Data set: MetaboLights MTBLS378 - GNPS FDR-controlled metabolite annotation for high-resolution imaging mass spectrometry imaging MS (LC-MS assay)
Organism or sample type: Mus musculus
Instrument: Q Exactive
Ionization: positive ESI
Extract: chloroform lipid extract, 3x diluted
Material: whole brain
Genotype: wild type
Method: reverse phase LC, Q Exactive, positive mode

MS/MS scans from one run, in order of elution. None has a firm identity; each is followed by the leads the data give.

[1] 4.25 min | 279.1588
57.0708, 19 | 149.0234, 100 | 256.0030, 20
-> C16H23O4+; most likely C16H22O4 as [M+H]+. No structure assigned. Likely class: Benzene and substituted derivatives. Estimated probability 0.97.
Assigned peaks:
  57.0708 C4H9+
  149.0234 C8H5O3+
Structure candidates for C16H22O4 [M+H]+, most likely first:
  Dibutyl phthalate, CCCCOC(=O)c1ccccc1C(=O)OCCCC (0.30)
  Diisobutyl phthalate, CC(C)COC(=O)c1ccccc1C(=O)OCC(C)C (0.06)
  none of these (0.64)

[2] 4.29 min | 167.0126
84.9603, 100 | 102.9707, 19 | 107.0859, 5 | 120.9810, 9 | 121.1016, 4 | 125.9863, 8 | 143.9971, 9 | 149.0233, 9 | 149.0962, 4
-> Likely inorganic or metal-containing ion. A better scan would help confirm this. Estimated probability 0.78.

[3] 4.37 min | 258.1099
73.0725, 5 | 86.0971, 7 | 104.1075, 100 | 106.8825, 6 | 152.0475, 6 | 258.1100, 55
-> Best ion formula, uncertain: C8H21NO6P+. Estimated probability 0.83.
Assigned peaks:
  86.0971 C5H12N+
  104.1075 C5H14NO+
  152.0475 C4H11NO3P+
  258.1100 precursor

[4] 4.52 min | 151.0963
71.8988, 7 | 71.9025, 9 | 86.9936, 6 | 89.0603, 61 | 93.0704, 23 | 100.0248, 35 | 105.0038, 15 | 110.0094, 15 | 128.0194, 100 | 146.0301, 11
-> Composition C6H15O4+; not identified further. Much of the strong signal is not assigned to this ion.

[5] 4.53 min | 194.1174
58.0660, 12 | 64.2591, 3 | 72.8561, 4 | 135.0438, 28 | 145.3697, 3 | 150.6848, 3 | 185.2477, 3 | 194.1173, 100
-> C11H16NO2+; most likely C11H15NO2 as [M+H]+. No structure assigned. A better scan would help confirm this. Estimated probability 0.86.
Assigned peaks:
  58.0660 C3H8N+
  135.0438 C8H7O2+
  194.1173 precursor
Structure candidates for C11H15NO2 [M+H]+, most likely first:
  1,3-Benzodioxolylbutanamine, CCC(N)Cc1ccc2c(c1)OCO2 (0.10)
  CNC(C)Cc1cccc(C(=O)O)c1 (in silico) (0.09)
  3-[[ethyl(methyl)amino]methyl]benzoic acid, CCN(C)Cc1cccc(C(=O)O)c1 (0.04)
  none of these (0.77)

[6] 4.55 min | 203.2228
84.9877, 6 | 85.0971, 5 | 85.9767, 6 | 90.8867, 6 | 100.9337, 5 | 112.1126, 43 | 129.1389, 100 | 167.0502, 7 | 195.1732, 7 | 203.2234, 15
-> Tentatively Spermine, NCCCNCCCCNCCCN (C10H26N4, [M+H]+). Likely class: Organonitrogen compounds. Estimated probability 0.53.
Assigned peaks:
  129.1389 C7H17N2+
  203.2234 precursor
Structure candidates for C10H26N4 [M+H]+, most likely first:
  Spermine, NCCCNCCCCNCCCN (0.53)
  Thermospermine, NCCCCNCCCNCCCN (0.11)
  none of these (0.36)

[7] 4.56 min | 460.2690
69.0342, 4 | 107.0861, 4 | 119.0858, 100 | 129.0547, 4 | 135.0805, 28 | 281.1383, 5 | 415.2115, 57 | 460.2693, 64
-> Ranked ion formulas (unconfirmed): C26H38NO6+ (92% of fragment height). Assuming C26H38NO6+: assigned ions: 415.2115 C24H31O6+, 281.1383 C15H21O5+, 135.0805 C9H11O+, 119.0858 C9H11+.

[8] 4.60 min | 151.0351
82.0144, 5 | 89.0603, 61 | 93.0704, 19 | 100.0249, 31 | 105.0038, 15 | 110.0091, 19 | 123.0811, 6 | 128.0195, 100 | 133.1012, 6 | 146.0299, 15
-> Probably not a sample metabolite as such: magnesium adduct ion, MgC5H7N2O2+. Estimated probability 0.60.

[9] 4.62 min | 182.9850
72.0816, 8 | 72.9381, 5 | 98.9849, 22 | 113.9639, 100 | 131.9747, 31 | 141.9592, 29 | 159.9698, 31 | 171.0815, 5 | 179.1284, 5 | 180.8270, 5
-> Likely inorganic or metal-containing ion. Estimated probability 0.80.

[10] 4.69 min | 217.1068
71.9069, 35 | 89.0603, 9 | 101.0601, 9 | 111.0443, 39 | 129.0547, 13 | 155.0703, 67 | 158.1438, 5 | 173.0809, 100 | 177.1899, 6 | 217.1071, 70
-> Ranked ion formulas (unconfirmed): C10H17O5+ (66% of fragment height). Top candidate: [M+H]+ of C10H16O5. Assuming C10H17O5+: peaks explained: 173.0809 C8H13O4+, 155.0703 C8H11O3+, 129.0547 C6H9O3+, 111.0443 C6H7O2+, 101.0601 C5H9O2+, 89.0603 C4H9O2+.

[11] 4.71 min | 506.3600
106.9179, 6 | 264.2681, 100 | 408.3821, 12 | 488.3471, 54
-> Composition C26H53NO6P+; not identified further. A better scan would help confirm this.

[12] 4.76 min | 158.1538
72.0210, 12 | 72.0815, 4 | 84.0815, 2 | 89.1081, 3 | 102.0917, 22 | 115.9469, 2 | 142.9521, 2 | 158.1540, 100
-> C9H20NO+; most likely C9H19NO as [M+H]+. No structure assigned. Estimated probability 0.89.
Assigned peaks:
  72.0815 C4H10N+
  84.0815 C5H10N+
  102.0917 C5H12NO+
  158.1540 precursor

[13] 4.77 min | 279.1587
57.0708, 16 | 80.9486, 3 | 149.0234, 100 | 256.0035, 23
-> Ranked ion formulas (unconfirmed): C16H23O4+ (45% of fragment height).

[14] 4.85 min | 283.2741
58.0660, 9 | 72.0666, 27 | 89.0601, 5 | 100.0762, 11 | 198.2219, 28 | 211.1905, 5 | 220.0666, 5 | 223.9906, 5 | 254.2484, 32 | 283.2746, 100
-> C17H35N2O+; most likely C17H34N2O as [M+H]+. No structure assigned. Estimated probability 0.71.
Assigned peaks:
  58.0660 C3H8N+
  100.0762 C5H10NO+
  198.2219 C13H28N+
  254.2484 C16H32NO+
  283.2746 precursor
Structure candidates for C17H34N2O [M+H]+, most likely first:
  N-cyclopropyl-2-(dodecylamino)acetamide, CCCCCCCCCCCCNCC(=O)NC1CC1 (0.18)
  CCCC12CNCC(CCC)(CN(CC(C)C)C1)C2O (0.04)
  none of these (0.78)

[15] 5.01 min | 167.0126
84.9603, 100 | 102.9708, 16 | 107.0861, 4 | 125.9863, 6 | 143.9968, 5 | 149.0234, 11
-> Likely inorganic or metal-containing ion. A better scan would help confirm this. Estimated probability 0.78.
